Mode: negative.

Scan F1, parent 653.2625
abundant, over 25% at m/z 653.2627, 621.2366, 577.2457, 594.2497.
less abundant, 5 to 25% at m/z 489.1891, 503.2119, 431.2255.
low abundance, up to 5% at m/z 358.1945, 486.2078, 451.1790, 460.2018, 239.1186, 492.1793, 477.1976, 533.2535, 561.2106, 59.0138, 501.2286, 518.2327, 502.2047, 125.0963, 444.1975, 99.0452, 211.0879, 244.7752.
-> Ion formula probably C36H37N4O8-. Energy setting: 27.5.
Peaks: 59.0138 C2H3O2-; 99.0452 C5H7O2-; 211.0879 C13H11N2O-; 239.1186 C15H15N2O-; 431.2255 C29H27N4-; 444.1975 C31H26NO2-; 451.1790 C27H23N4O3-; 477.1976 C34H25N2O- (C2H12N2O7 lost); 486.2078 C33H28NO3- (C3H9N3O5 lost); 492.1793 C26H26N3O7- (C10H11NO lost); 502.2047 C33H28NO4- (C3H9N3O4 lost); 503.2119 C33H29NO4-•; 577.2457 C34H33N4O5- (C2H4O3 lost); 621.2366 C35H33N4O7- (CH4O lost); 653.2627 precursor

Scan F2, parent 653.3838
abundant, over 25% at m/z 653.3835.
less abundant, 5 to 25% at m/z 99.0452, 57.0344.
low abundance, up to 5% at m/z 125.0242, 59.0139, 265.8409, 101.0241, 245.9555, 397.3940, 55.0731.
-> Small ions: 125.0242 C6H5O3-, 101.0241 C4H5O3-, 99.0452 C5H7O2-, 59.0139 C2H3O2-, 57.0344 C3H5O-. Energy setting: 27.5.

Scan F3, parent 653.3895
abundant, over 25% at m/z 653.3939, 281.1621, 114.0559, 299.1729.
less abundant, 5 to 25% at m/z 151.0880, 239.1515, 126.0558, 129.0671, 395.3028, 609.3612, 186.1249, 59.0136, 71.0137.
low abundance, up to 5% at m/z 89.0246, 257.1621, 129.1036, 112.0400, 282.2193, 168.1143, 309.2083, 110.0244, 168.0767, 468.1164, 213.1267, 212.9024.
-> Small ions: 168.1143 C8H14N3O-, 151.0880 C8H11N2O-, 129.1036 C6H13N2O-, 129.0671 C5H9N2O2-, 114.0559 C5H8NO2-, 112.0400 C5H6NO2-, 89.0246 C3H5O3-, 71.0137 C3H3O2-, 59.0136 C2H3O2-. Energy setting: 27.5.

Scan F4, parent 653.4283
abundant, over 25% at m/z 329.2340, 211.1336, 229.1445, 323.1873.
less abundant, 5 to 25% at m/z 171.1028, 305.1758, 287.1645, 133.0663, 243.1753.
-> Small ions: 171.1028 C9H15O3-. Candidate ion formulas, none certain: C37H57N4O6- (score 0.13, explains 84%). Energy setting: 27.5.

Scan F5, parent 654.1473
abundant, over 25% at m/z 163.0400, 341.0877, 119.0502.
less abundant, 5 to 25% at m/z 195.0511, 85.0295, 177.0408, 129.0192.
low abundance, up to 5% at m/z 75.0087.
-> Small ions: 85.0295 C4H5O2-. Candidate ion formulas, none certain: C31H28NO15- (score 0.40, explains 100%). Energy setting: 27.5.

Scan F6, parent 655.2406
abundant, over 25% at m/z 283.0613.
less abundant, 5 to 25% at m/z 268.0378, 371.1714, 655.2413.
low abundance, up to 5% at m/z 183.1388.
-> Candidate ion formulas, none certain: C34H39O13- (score 0.38, explains 100%); C35H35N4O9- (score 0.09, explains 100%). Energy setting: 27.5.

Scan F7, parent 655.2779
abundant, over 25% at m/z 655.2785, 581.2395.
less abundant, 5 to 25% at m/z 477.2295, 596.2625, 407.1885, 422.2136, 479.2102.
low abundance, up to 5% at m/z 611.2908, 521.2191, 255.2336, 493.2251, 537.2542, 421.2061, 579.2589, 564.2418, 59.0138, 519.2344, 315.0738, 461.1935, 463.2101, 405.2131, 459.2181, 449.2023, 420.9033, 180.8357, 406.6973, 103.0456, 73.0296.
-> Ion formula probably C36H39N4O8-. Energy setting: 27.5.
Peaks: 59.0138 C2H3O2-; 73.0296 C3H5O2-; 315.0738 C14H11N4O5-; 421.2061 C29H27NO2-•; 422.2136 C29H28NO2-; 449.2023 C33H25N2-; 459.2181 C29H31O5- (C7H8N4O3 lost); 463.2101 C23H31N2O8- (C13H8N2 lost); 479.2102 C29H27N4O3- (C7H12O5 lost); 493.2251 C30H29N4O3- (C6H10O5 lost); 537.2542 C34H35NO5-•; 564.2418 C35H34NO6- (CH5N3O2 lost); 581.2395 C33H33N4O6- (C3H6O2 lost); 611.2908 C35H39N4O6- (CO2 lost); 655.2785 precursor

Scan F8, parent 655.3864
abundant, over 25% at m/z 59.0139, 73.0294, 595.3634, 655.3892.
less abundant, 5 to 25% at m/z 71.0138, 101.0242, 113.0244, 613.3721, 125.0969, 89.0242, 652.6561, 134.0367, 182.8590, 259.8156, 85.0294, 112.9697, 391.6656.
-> Small ions: 113.0244 C5H5O3-, 101.0242 C4H5O3-, 89.0242 C3H5O3-, 85.0294 C4H5O2-, 73.0294 C3H5O2-, 71.0138 C3H3O2-, 59.0139 C2H3O2-. Candidate ion formulas, none certain: C38H55O9- (score 0.42, explains 69%); C39H51N4O5- (score 0.09, explains 65%). Energy setting: 27.5.

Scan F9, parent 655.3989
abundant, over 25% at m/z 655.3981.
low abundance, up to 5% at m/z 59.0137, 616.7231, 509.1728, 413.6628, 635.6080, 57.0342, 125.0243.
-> Small ions: 125.0243 C6H5O3-, 59.0137 C2H3O2-, 57.0342 C3H5O-. Energy setting: 27.5.

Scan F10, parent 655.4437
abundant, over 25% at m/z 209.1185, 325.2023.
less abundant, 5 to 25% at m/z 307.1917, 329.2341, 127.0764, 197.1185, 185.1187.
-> Small ions: 127.0764 C7H11O2-. Candidate ion formulas, none certain: C37H59N4O6- (score 0.27, explains 97%). Energy setting: 27.5.

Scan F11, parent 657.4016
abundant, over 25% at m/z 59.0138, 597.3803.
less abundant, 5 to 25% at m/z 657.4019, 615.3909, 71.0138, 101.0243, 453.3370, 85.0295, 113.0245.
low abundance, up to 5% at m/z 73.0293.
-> Ion formula probably C38H57O9-. Energy setting: 27.5.
Peaks: 59.0138 C2H3O2-; 71.0138 C3H3O2-; 73.0293 C3H5O2-; 85.0295 C4H5O2-; 101.0243 C4H5O3-; 113.0245 C5H5O3-; 453.3370 C30H45O3-; 597.3803 C36H53O7- (C2H4O2 lost); 615.3909 C36H55O8- (C2H2O lost); 657.4019 precursor

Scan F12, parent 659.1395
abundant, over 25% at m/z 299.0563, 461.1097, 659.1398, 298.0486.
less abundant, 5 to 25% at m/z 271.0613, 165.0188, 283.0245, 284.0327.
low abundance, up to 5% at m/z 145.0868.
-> [M+Cl]- of C28H32O16; a weak lead is COc1cc(O)cc2oc(-c3ccc(OC4OC(CO)C(O)C(O)C4O)cc3)c(OC3OC(CO)C(O)C(O)C3O)c(=O)c12 or something close to it. Energy setting: 27.5.
Possible structures for C28H32O16 [M+Cl]- (probability): Complanatuside, COc1cc(O)c2c(=O)c(OC3OC(CO)C(O)C(O)C3O)c(-c3ccc(OC4OC(CO)C(O)C(O)C4O)cc3)oc2c1 (14%); COc1cc(O)cc2oc(-c3ccc(OC4OC(CO)C(O)C(O)C4O)cc3)c(OC3OC(CO)C(O)C(O)C3O)c(=O)c12 (6%); COc1ccc(-c2oc3cc(OC4OC(CO)C(O)C(O)C4O)cc(O)c3c(=O)c2OC2OC(CO)C(O)C(O)C2O)cc1 (5%); other (75%)
Peaks: 145.0868 C7H13O3-; 165.0188 C8H5O4-; 271.0613 C15H11O5-; 298.0486 C16H10O6-•; 299.0563 C16H11O6-; 461.1097 C22H21O11- (C6H11ClO5 lost); 659.1398 precursor

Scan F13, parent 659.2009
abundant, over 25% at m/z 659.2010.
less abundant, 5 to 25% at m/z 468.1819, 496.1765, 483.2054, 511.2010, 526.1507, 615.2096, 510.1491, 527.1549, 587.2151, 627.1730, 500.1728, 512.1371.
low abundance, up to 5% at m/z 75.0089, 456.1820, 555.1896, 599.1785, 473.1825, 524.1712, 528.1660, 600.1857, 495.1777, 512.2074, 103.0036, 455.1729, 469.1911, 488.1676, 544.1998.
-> Small ions: 103.0036 C3H3O4-, 75.0089 C2H3O3-. Energy setting: 27.5.

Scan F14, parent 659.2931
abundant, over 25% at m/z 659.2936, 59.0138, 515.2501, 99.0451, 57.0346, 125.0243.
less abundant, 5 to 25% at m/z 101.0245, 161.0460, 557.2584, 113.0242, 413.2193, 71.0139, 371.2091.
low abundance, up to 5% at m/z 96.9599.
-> Ion formula probably C31H47O15-. Energy setting: 27.5.
Peaks: 57.0346 C3H5O-; 59.0138 C2H3O2-; 71.0139 C3H3O2-; 99.0451 C5H7O2-; 101.0245 C4H5O3-; 113.0242 C5H5O3-; 125.0243 C6H5O3-; 161.0460 C6H9O5-; 371.2091 C19H31O7-; 413.2193 C21H33O8-; 515.2501 C25H39O11- (C6H8O4 lost); 659.2936 precursor

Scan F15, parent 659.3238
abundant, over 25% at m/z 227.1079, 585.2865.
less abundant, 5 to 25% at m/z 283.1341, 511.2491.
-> Candidate ion formulas, none certain: C39H47O9- (score 0.34, explains 96%). Energy setting: 27.5.

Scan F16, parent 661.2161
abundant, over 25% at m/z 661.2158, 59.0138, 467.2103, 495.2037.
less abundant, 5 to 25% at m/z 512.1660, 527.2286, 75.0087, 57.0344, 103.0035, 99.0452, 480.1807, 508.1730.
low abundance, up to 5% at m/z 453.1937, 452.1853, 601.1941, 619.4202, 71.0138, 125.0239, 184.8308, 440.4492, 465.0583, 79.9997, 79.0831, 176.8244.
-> Small ions: 103.0035 C3H3O4-, 99.0452 C5H7O2-, 75.0087 C2H3O3-, 71.0138 C3H3O2-, 59.0138 C2H3O2-, 57.0344 C3H5O-. Energy setting: 27.5.

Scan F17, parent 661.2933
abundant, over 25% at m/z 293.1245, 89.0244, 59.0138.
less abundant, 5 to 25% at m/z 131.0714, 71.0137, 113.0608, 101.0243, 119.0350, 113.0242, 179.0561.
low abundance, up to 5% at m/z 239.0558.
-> Candidate ion formulas, none certain: C27H49O18- (score 0.79, explains 100%). If C27H49O18-: assigned ions: 293.1245 C12H21O8-, 239.0558 C11H11O6-, 179.0561 C6H11O6-, 131.0714 C6H11O3-, 119.0350 C4H7O4-, 113.0608 C6H9O2-, 113.0242 C5H5O3-, 101.0243 C4H5O3-, 89.0244 C3H5O3-, 71.0137 C3H3O2-, 59.0138 C2H3O2-. Energy setting: 27.5.

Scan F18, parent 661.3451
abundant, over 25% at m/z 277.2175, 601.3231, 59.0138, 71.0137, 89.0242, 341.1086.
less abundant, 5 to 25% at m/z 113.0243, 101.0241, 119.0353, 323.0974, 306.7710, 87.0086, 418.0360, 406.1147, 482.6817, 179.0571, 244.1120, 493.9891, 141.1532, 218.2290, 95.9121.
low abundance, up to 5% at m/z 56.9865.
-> Likely formula C30H50O12 ([M+CH3COO]-, ion C32H53O14-). Energy setting: 27.5.
Possible structures for C30H50O12 [M+CH3COO]- (probability): CCC=CCC=CCC=CCCCCCCCC(=O)OCC1OC(OC2(CO)OC(CO)C(O)C2O)C(O)C(O)C1O (20%); CCC=CCC=CCC=CCCCCCCCC(=O)OCC1OC(OC2OC(CO)C(O)C(O)C2O)C(O)C(O)C1O (in silico) (4%); CCC=CCC=CCC=CCCCCCCCC(=O)OCC1(OC2OC(CO)C(O)C(O)C2O)OC(CO)C(O)C1O (3%); other (73%)
Peaks: 59.0138 C2H3O2-; 71.0137 C3H3O2-; 87.0086 C3H3O3-; 89.0242 C3H5O3-; 101.0241 C4H5O3-; 113.0243 C5H5O3-; 119.0353 C4H7O4-; 179.0571 C6H11O6-; 277.2175 C18H29O2-; 341.1086 C12H21O11-; 601.3231 C30H49O12- (C2H4O2 lost)

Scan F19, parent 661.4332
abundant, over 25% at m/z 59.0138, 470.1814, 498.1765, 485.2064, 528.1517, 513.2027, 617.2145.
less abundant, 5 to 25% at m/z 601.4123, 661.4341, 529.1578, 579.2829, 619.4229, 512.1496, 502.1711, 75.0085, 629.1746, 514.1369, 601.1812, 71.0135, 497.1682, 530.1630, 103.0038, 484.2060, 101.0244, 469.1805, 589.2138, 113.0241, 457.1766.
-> Ion formula probably C38H61O9-. Energy setting: 27.5.

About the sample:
Source given for the study: Astragalus membranaceus
Instrument: Q Exactive
Data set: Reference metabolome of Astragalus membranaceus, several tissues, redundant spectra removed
